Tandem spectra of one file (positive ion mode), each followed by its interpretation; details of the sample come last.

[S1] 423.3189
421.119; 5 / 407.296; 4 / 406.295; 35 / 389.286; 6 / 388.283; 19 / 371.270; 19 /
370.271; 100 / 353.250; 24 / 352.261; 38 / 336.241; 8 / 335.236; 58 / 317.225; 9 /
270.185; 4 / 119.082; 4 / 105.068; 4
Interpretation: Tentative composition C24H43N2O4+. Class: Steroids and steroid derivatives. (p = 0.84). Retention time: 14.3 min.
Assigned peaks: 105.068: C8H9+ | 119.082: C4H11N2O2+ | 352.261: C24H34NO+ (loss of H9NO3) | 370.271: C24H36NO2+ (loss of 2 H2O + NH3) | 371.270: C23H35N2O2+ (loss of CH8O2) | 388.283: C24H38NO3+ (loss of H2O + NH3) | 406.295: C24H40NO4+ (loss of NH3)

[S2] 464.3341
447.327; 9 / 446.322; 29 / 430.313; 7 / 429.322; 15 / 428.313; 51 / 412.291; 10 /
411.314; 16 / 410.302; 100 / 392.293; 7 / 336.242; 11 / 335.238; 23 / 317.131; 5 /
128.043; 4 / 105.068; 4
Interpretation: Tentative composition C27H46NO5+. (p = 0.50). Retention time: 14.3 min.
Assigned peaks: 105.068: C8H9+ | 335.238: C24H31O+ | 392.293: C27H38NO+ (loss of H8O4) | 410.302: C27H40NO2+ (loss of 3 H2O) | 428.313: C27H42NO3+ (loss of 2 H2O) | 446.322: C27H44NO4+ (loss of H2O)

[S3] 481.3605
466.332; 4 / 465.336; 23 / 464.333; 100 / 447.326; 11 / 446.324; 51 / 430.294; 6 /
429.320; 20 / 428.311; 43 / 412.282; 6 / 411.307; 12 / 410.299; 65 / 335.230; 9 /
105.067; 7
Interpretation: Neutral losses: NH3 to 464.333, H2O + NH3 to 446.324. Retention time: 14.4 min.

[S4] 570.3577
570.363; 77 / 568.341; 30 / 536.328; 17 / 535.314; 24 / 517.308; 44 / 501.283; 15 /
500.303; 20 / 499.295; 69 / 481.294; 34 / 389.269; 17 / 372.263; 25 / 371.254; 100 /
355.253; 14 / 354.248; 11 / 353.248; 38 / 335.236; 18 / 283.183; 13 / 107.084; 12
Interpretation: Ranked ion formulas (unconfirmed): C30H53NO7P+ (score 0.13, explains 97%). Neutral losses: H2O + NH3 to 535.314. Retention time: 14.4 min.

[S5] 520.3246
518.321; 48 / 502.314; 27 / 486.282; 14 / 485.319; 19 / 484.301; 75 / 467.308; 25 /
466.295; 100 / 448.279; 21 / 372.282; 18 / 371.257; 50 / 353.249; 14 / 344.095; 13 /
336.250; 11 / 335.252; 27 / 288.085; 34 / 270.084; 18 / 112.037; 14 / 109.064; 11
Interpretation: Neutral losses: H2O to 502.314, 2 H2O to 484.301. Retention time: 14.5 min.

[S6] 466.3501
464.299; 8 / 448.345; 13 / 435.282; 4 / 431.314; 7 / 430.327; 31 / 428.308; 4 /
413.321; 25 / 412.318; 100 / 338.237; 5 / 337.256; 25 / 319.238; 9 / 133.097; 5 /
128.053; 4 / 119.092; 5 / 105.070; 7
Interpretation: Ion C27H48NO5+, likely [M+H]+ of C27H47NO5; structure open. Class: Steroids and steroid derivatives. (p = 0.82). Retention time: 14.5 min.
Assigned peaks: 105.070: C8H9+ | 319.238: C24H31+ | 412.318: C27H42NO2+ (loss of 3 H2O) | 430.327: C27H44NO3+ (loss of 2 H2O) | 431.314: C27H43O4+ (loss of H2O + NH3) | 448.345: C27H46NO4+ (loss of H2O)
Possible structures for C27H47NO5 [M+H]+ (probability): CC(CCC(=O)NCCCO)C1CCC2C3C(O)CC4CC(O)CCC4(C)C3CC(O)C12C 0.29 | COCCNC(=O)CCC(C)C1CCC2C3C(O)CC4CC(O)CCC4(C)C3CC(O)C12C 0.09 | none of these 0.62

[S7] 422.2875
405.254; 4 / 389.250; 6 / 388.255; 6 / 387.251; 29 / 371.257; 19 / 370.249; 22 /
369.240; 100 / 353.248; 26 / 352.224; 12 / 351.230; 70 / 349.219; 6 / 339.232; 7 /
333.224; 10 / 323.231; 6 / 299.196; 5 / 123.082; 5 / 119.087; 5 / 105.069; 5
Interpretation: Ion C24H40NO5+, likely [M+NH4]+ of C24H36O5; structure open. Class: Steroids and steroid derivatives. This scan alone may not settle the call. (p = 0.83). Retention time: 14.6 min.
Assigned peaks: 105.069: C8H9+ | 339.232: C23H31O2+ (loss of CH9NO3) | 351.230: C24H31O2+ (loss of H9NO3) | 352.224: C23H30NO2+ (loss of CH10O3) | 369.240: C24H33O3+ (loss of 2 H2O + NH3) | 387.251: C24H35O4+ (loss of H2O + NH3)
Possible structures for C24H36O5 [M+NH4]+ (probability): 3a-7,12-diketo-cholanic-acid, CC(CCC(=O)O)C1CCC2C3C(=O)CC4CC(O)CCC4(C)C3CC(=O)C12C 0.12 | 3alpha,12alpha-Dihydroxy-6-oxo-5beta-chol-7-en-24-oic Acid, CC(CCC(=O)O)C1CCC2C3=CC(=O)C4CC(O)CCC4(C)C3CC(O)C21C 0.05 | 6,7-diketolithocholic acid, CC(CCC(=O)O)C1CCC2C3C(=O)C(=O)C4CC(O)CCC4(C)C3CCC12C 0.04 | none of these 0.79

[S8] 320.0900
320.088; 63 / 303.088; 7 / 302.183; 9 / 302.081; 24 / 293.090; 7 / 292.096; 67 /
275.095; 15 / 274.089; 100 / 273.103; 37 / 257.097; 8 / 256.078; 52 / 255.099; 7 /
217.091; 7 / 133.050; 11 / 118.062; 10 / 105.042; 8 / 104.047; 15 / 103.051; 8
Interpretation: Ranked ion formulas (unconfirmed): C16H15FNO5+ (score 0.17, explains 73%). Retention time: 14.7 min.

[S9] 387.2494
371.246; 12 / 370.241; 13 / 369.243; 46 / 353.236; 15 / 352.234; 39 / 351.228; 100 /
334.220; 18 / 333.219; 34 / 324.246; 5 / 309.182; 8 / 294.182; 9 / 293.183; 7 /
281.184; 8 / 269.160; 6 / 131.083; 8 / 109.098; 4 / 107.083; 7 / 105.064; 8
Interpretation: Tentative composition C24H35O4+. Possibly formed in the source. (p = 0.56). Retention time: 14.7 min.
Assigned peaks: 107.083: C8H11+ | 131.083: C10H11+ | 309.182: C21H25O2+ (loss of C3H10O2) | 333.219: C24H29O+ (loss of 3 H2O) | 351.228: C24H31O2+ (loss of 2 H2O) | 369.243: C24H33O3+ (loss of H2O)

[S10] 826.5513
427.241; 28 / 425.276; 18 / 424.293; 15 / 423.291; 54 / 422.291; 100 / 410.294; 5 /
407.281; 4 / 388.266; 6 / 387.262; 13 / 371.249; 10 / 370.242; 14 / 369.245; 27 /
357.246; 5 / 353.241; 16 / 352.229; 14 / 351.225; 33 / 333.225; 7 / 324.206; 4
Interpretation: Ion C48H76NO10+, likely [2M+NH4]+ of C24H36O5; structure open. Another ion of the same compound would help confirm this. (p = 0.81). Retention time: 14.7 min.
Assigned peaks: 333.225: C17H33O6+ | 370.242: C16H36NO8+ | 422.291: C24H40NO5+

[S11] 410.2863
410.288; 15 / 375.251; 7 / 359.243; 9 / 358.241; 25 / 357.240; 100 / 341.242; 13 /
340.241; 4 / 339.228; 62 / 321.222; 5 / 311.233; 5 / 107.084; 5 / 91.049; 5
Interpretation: Ion C23H40NO5+, likely [M+NH4]+ of C23H36O5; structure open. Class: Steroids and steroid derivatives. (p = 0.70). Retention time: 14.8 min.
Assigned peaks: 107.084: C8H11+ | 311.233: C22H31O+ (loss of CH9NO4) | 321.222: C23H29O+ (loss of H11NO4) | 339.228: C23H31O2+ (loss of H9NO3) | 357.240: C23H33O3+ (loss of 2 H2O + NH3) | 375.251: C23H35O4+ (loss of H2O + NH3) | 410.288: C23H40NO5+ (precursor)
Possible structures for C23H36O5 [M+NH4]+ (probability): CC(CC(=O)O)C1CCC2C3C(O)CC4CC(=O)CCC4(C)C3CC(O)C12C 0.33 | CC12CCC(=O)CC1CC(O)C1C2CC(O)C2(C)C(CCCC(=O)O)CCC12 0.07 | none of these 0.60

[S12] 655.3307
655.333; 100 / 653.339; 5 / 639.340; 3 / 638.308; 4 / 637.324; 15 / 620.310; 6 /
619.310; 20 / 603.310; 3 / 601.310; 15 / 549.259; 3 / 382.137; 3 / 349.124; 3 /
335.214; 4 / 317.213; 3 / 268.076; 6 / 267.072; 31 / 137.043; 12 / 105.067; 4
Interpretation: Ranked ion formulas (unconfirmed): C38H47N4O4S+ (score 0.10, explains 95%); C34H47N4O9+ (score 0.08, explains 95%). Neutral losses: 2 H2O to 619.310. Retention time: 14.8 min.

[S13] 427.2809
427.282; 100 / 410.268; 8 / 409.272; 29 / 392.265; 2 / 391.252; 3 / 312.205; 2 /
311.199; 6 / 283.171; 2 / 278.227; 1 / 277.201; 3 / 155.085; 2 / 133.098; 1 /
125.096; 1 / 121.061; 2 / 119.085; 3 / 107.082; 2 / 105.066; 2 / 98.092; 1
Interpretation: Tentative composition C25H40NaO4+. (p = 0.59). Retention time: 14.9 min.
Assigned peaks: 119.085: C9H11+ | 121.061: C6H10NaO+ | 125.096: C8H13O+ | 155.085: C12H11+ | 311.199: C19H28NaO2+ | 409.272: C25H38NaO3+ (loss of H2O) | 427.282: C25H40NaO4+ (precursor)

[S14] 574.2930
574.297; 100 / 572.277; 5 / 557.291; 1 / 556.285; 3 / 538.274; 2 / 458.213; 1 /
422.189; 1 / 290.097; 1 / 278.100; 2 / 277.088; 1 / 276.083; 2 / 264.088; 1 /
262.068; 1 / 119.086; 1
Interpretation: Ranked ion formulas (unconfirmed): C31H45NO7P+ (score 0.70, explains 100%). Assuming C31H45NO7P+: assigned ions: 556.285 C31H43NO6P+, 290.097 C22H12N+, 119.086 C9H11+. Retention time: 14.9 min.

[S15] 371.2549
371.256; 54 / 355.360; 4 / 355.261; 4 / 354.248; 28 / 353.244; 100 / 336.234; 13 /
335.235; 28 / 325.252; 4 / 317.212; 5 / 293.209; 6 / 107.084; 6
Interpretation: Composition C24H35O3+; not identified further. This scan alone may not settle the call. (p = 0.96). Retention time: 15.1 min.
Assigned peaks: 107.084: C8H11+ | 293.209: C18H29O3+ (loss of C6H6) | 317.212: C20H29O3+ (loss of C4H6) | 325.252: C23H33O+ (loss of CH2O2) | 335.235: C24H31O+ (loss of 2 H2O) | 353.244: C24H33O2+ (loss of H2O) | 371.256: C24H35O3+ (precursor)
Possible structures (probability): 3-oxochola-4,6-dien-24-oate, CC(CCC(=O)O)C1CCC2C3C=CC4=CC(=O)CCC4(C)C3CCC12C as [M+H]+ 0.25 | 3,12-Diketocholanic acid, CC(CCC(=O)O)C1CCC2C3CCC4CC(=O)CCC4(C)C3CC(=O)C12C as [M+H-H2O]+ 0.04 | none of these 0.71

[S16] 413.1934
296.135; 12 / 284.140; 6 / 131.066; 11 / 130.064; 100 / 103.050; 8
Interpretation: No confident match or formula. Retention time: 15.1 min.

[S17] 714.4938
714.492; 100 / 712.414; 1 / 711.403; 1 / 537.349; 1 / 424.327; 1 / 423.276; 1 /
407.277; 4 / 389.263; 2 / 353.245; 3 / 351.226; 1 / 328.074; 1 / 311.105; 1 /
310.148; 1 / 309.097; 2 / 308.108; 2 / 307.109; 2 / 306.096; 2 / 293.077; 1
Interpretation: Ranked ion formulas (unconfirmed): C42H68NO8+ (score 0.13, explains 91%). Retention time: 15.1 min.

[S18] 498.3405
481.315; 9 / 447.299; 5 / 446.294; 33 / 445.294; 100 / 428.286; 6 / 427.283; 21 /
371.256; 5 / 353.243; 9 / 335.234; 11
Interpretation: Ion C27H48NO7+, likely [M+NH4]+ of C27H44O7; structure open. Class: Steroids and steroid derivatives. (p = 0.90). Retention time: 15.2 min.
Assigned peaks: 335.234: C24H31O+ | 353.243: C24H33O2+ | 371.256: C24H35O3+ | 427.283: C27H39O4+ (loss of H9NO3) | 445.294: C27H41O5+ (loss of 2 H2O + NH3) | 481.315: C27H45O7+ (loss of NH3)
Possible structures for C27H44O7 [M+NH4]+ (probability): CC(CCC(=O)OCC(O)CO)C1CCC2C3C(=O)CC4CC(O)CCC4(C)C3CC(O)C12C (in silico) 0.20 | none of these 0.80

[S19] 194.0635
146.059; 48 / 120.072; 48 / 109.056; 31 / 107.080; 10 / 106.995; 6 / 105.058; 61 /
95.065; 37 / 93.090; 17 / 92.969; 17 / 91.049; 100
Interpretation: Neutral losses: CH4S to 146.059. Retention time: 15.3 min.

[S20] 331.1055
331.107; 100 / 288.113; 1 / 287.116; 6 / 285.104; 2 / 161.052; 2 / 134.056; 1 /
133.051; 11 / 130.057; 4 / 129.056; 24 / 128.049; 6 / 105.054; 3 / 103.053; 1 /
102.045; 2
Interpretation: Ion C20H15N2O3+, likely [M+H]+ of C20H14N2O3; structure open. Retention time: 15.5 min.

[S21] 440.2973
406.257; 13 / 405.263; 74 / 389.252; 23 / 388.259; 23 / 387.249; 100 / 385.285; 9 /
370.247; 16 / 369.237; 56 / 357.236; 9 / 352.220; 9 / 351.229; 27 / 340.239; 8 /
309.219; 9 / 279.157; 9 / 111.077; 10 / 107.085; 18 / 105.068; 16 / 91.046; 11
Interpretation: Tentative composition C24H42NO6+. This spectrum alone may not be enough to confirm it. (p = 0.54). Retention time: 15.6 min.
Assigned peaks: 105.068: C8H9+ | 107.085: C8H11+ | 279.157: C16H23O4+ | 309.219: C22H29O+ | 351.229: C24H31O2+ (loss of H11NO4) | 369.237: C24H33O3+ (loss of H9NO3) | 387.249: C24H35O4+ (loss of 2 H2O + NH3) | 405.263: C24H37O5+ (loss of H2O + NH3) | 406.257: C23H36NO5+ (loss of CH6O)

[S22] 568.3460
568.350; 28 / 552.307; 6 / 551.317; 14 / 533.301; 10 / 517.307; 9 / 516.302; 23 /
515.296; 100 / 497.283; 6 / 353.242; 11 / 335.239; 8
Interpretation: Ranked ion formulas (unconfirmed): C25H50N3O11+ (score 0.14, explains 94%); C28H51NNaO9+ (score 0.09, explains 94%). Neutral losses: NH3 to 551.317. Retention time: 15.6 min.

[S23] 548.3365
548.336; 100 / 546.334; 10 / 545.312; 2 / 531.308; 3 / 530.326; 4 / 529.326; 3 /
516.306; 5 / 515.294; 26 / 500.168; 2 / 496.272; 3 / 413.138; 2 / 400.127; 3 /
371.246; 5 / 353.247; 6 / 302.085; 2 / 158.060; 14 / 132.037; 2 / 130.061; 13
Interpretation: Neutral losses: NH3 to 531.308, H2O to 530.326, CH4O to 516.306. Retention time: 15.7 min.

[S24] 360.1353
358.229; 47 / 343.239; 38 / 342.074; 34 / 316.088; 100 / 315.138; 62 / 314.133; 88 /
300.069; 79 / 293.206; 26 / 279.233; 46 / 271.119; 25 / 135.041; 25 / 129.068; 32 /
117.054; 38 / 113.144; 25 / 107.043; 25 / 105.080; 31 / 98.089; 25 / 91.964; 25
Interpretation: Ranked ion formulas (unconfirmed): C18H22N3O3S+ (score 0.16, explains 51%). Low-mass fragments fit 117.054 C5H9O3+. Retention time: 15.8 min.

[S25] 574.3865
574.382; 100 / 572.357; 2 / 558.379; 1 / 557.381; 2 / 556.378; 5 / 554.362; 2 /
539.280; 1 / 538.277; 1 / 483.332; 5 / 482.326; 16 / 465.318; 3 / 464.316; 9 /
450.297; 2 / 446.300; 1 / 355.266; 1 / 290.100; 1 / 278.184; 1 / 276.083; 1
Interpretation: Ranked ion formulas (unconfirmed): C30H57NO7P+ (score 0.52, explains 82%); C37H52NO4+ (score 0.32, explains 76%); C32H52N3O6+ (score 0.16, explains 82%). The first would be C30H56NO7P as [M+H]+. Assuming C30H57NO7P+: peaks explained: 556.378 C30H55NO6P+, 482.326 C23H49NO7P+, 464.316 C23H47NO6P+, 450.297 C22H45NO6P+, 446.300 C23H45NO5P+, 278.184 C13H29NO3P+. Retention time: 15.8 min.

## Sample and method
Species: Bacteria (unidentified marine isolate)
Acquired on: micrOTOF-Q II
Insecticidal activity class: C
Extract: ethyl acetate
Material: bacterial culture extract
Medium: A1 liquid medium
Method: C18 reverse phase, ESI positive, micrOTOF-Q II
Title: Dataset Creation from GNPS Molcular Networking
Tags: Marine, Bacteria
